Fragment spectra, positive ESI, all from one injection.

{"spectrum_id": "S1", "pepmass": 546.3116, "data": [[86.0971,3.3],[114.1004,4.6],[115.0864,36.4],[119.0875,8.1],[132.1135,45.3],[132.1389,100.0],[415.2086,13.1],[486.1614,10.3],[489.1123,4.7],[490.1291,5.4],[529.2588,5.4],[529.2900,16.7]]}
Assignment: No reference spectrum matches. No formula scored well. By mass alone: 132.1389 C7H18NO+, 132.1135 C5H14N3O+, 115.0864 C5H11N2O+. Elutes at 0.7 min.

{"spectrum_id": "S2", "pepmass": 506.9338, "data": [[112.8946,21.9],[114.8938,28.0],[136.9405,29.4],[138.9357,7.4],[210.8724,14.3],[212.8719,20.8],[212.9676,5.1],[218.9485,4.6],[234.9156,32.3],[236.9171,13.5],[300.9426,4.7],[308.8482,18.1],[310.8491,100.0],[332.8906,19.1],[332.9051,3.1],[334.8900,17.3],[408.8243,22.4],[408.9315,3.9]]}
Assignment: Reads as inorganic or metal-containing ion. Elutes at 0.4 min.

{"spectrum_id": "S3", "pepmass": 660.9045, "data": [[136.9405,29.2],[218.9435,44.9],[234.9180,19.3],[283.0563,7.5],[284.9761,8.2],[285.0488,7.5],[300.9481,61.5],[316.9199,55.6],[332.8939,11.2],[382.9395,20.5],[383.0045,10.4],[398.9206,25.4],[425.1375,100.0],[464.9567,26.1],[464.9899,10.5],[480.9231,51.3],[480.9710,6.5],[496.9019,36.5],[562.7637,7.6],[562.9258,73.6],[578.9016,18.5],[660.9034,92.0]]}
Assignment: Reads as inorganic or metal-containing ion. Elutes at 0.4 min.

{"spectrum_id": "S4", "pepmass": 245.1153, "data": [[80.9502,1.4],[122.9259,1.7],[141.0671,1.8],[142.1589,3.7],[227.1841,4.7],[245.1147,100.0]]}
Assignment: Best ion formula, uncertain: C13H18NaO3+. Elutes at 0.5 min.

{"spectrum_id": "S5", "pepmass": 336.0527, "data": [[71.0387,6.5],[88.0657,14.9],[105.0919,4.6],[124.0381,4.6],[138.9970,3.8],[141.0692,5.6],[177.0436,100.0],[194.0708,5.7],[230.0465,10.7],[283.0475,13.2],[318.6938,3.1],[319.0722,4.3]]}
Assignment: Reads as metal adduct ion. Elutes at 0.3 min.

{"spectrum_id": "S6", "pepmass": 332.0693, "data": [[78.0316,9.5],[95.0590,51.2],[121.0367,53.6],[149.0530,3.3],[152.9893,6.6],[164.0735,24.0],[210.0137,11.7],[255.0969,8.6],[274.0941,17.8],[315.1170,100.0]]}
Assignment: The ion is C15H14N3O4S+. Elutes at 0.3 min.

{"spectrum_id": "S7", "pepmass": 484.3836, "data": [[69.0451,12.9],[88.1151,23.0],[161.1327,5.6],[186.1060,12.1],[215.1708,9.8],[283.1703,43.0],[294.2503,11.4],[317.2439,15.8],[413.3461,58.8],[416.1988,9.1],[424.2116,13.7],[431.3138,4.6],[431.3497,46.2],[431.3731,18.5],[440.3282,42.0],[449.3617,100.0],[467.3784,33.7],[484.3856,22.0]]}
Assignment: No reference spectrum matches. No formula scored well. By mass alone: 161.1327 C12H17+, 69.0451 C3H5N2+. Elutes at 0.7 min.

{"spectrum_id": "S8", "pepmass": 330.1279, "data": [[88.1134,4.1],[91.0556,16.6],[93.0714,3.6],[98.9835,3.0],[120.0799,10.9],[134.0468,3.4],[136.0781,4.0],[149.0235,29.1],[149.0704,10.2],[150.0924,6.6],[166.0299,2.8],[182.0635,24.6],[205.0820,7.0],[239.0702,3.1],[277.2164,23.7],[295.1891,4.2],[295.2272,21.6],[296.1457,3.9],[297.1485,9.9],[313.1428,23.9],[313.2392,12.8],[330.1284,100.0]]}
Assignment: [M+H]+ of C17H19N3O2S, probably Ufiprazole, COc1ccc2nc(SCc3ncc(C)c(OC)c3C)[nH]c2c1. Class: Benzimidazoles. Elutes at 0.5 min.
Candidates for C17H19N3O2S [M+H]+, with the chance of each: Ufiprazole, COc1ccc2nc(SCc3ncc(C)c(OC)c3C)[nH]c2c1 (89%); not listed (11%)
Peak formulas, by exact mass: m/z 330.1284 C17H20N3O2S+ precursor; m/z 297.1485 C17H19N3O2+•; m/z 239.0702 C13H9N3O2+•; m/z 182.0635 C9H12NOS+; m/z 150.0924 C9H12NO+; m/z 149.0704 C8H9N2O+; m/z 134.0468 C7H6N2O+•; m/z 120.0799 C8H10N+; m/z 91.0556 C7H7+; m/z 88.1134 C5H14N+

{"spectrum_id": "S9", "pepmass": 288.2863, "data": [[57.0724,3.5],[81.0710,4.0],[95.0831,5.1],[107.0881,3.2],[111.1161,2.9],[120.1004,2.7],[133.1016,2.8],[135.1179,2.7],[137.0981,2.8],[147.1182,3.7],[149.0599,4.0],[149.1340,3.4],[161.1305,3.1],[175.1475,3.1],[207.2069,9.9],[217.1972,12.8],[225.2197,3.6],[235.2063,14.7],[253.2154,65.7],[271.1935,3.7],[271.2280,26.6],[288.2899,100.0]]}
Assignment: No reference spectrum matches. No formula scored well. By mass alone: 81.0710 C6H9+. Elutes at 0.7 min.

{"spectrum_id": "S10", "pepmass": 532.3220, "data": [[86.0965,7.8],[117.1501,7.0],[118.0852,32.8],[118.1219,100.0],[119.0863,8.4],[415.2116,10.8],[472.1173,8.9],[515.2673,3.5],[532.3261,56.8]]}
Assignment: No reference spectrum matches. No formula scored well. By mass alone: 118.1219 C6H16NO+, 86.0965 C5H12N+. Elutes at 0.7 min.

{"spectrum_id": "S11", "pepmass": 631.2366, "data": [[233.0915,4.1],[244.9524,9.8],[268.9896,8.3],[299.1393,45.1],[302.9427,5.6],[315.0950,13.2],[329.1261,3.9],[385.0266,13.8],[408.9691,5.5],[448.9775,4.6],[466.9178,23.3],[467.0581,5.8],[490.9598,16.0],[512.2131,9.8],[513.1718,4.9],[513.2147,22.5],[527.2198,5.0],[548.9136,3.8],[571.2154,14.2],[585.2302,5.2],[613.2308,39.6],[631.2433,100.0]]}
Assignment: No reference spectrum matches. No formula scored well. Mass differences fit CH2O2 to 585.2302, C2H4O2 to 571.2154. Elutes at 0.4 min.

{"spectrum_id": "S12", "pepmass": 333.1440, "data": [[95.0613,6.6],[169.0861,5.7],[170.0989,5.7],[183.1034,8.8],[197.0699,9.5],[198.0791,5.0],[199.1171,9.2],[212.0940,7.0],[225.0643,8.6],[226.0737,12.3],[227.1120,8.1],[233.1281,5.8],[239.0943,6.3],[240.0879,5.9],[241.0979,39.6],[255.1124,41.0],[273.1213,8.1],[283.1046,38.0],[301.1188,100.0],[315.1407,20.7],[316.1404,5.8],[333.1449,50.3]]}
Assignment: C17H21N2O5+; most likely C17H20N2O5 as [M+H]+. No structure assigned. Elutes at 0.3 min.
Peak formulas, by exact mass: m/z 333.1449 C17H21N2O5+ precursor; m/z 301.1188 C16H17N2O4+ loss of CH4O; m/z 255.1124 C15H15N2O2+ loss of C2H6O3; m/z 241.0979 C14H13N2O2+ loss of C3H8O3; m/z 240.0879 C11H14NO5+ loss of C6H7N; m/z 233.1281 C13H17N2O2+; m/z 226.0737 C13H10N2O2+•; m/z 183.1034 C10H15O3+; m/z 169.0861 C9H13O3+; m/z 95.0613 C5H7N2+

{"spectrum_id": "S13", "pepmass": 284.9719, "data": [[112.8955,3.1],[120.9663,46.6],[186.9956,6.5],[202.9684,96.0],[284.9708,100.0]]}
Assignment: Reads as inorganic or metal-containing ion. Elutes at 0.4 min.

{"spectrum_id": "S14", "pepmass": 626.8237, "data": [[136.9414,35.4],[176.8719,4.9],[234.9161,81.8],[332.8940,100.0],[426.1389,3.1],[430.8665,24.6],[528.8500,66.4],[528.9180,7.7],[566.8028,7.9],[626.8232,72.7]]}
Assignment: Reads as inorganic or metal-containing ion. Elutes at 0.4 min.

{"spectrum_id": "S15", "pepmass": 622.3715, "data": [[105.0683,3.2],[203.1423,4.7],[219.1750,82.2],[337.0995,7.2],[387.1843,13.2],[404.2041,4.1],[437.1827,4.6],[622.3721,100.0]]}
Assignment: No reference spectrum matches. Ranked ion formulas (unconfirmed): C35H53NNaO7+, score 0.11. Elutes at 0.6 min.

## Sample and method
Run type: pooled QC
Method: positive mode
Project: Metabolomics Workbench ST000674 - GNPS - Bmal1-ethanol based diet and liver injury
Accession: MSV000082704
